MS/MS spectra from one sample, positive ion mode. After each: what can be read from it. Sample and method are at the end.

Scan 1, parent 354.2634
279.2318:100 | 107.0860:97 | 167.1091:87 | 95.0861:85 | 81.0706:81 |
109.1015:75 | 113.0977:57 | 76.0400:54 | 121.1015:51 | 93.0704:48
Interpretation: Tentative composition C20H36NO4+. Another ion of the same compound would help confirm this. Retention 4.4 min.
Assigned peaks: 76.0400: C2H6NO2+ | 81.0706: C6H9+ | 93.0704: C7H9+ | 95.0861: C7H11+ | 107.0860: C8H11+ | 109.1015: C8H13+ | 121.1015: C9H13+ | 279.2318: C18H31O2+

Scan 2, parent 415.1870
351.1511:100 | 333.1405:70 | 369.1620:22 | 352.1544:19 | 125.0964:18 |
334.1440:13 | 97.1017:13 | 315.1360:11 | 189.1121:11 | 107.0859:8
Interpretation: Small ions: 107.0859 C8H11+, 97.1017 C7H13+. Retention 4.6 min.

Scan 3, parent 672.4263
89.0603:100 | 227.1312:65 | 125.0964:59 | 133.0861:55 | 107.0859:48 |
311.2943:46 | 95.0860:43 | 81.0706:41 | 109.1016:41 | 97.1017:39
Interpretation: Small ions: 133.0861 C6H13O3+, 109.1016 C8H13+, 107.0859 C8H11+, 97.1017 C7H13+, 95.0860 C7H11+, 89.0603 C4H9O2+, 81.0706 C6H9+. Possible markers: 133.0861 (polyethylene glycol unit), 89.0603 (polyethylene glycol unit). Retention 5.0 min.

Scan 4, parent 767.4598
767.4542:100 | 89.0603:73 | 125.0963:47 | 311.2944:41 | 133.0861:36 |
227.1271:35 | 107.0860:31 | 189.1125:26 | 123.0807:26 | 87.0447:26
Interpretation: Small ions: 133.0861 C6H13O3+, 107.0860 C8H11+, 89.0603 C4H9O2+, 87.0447 C4H7O2+. Possible markers: 133.0861 (polyethylene glycol unit), 89.0603 (polyethylene glycol unit). Retention 5.1 min.

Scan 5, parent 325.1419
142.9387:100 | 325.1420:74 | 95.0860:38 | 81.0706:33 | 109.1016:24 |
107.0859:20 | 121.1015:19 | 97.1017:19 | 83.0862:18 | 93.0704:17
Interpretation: Small ions: 121.1015 C9H13+, 109.1016 C8H13+, 107.0859 C8H11+, 97.1017 C7H13+, 95.0860 C7H11+, 93.0704 C7H9+, 83.0862 C6H11+, 81.0706 C6H9+. Retention 5.1 min.

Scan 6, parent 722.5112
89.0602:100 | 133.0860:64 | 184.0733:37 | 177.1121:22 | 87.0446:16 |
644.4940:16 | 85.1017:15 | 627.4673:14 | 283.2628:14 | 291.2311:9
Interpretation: Small ions: 133.0860 C6H13O3+, 89.0602 C4H9O2+, 87.0446 C4H7O2+, 85.1017 C6H13+. Possible markers: 133.0860 (polyethylene glycol unit), 89.0602 (polyethylene glycol unit). Retention 5.4 min.

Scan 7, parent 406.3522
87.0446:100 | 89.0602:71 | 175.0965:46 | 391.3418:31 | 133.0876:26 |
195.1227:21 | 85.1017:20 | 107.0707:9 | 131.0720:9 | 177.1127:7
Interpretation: Formula candidates: C22H48NO5+, score 0.73. The first would be C22H44O5 as [M+NH4]+. Assuming C22H48NO5+: main product ions: 195.1227 C8H19O5+, 175.0965 C8H15O4+, 107.0707 C4H11O3+, 87.0446 C4H7O2+, 85.1017 C6H13+. Retention 6.2 min.

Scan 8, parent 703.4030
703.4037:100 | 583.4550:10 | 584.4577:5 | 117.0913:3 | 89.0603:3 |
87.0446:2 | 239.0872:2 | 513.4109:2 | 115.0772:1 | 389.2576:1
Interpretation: Small ions: 117.0913 C6H13O2+, 89.0603 C4H9O2+, 87.0446 C4H7O2+. Possible markers: 89.0603 (polyethylene glycol unit). Retention 7.1 min.

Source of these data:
Listed for the study as a whole: Homo sapiens, environmental samples
MS platform: Orbitrap (Q-Exactive)
Preparation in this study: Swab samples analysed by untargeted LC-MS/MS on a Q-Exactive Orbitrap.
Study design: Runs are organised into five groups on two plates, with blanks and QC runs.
Sample: material: swab
Accession: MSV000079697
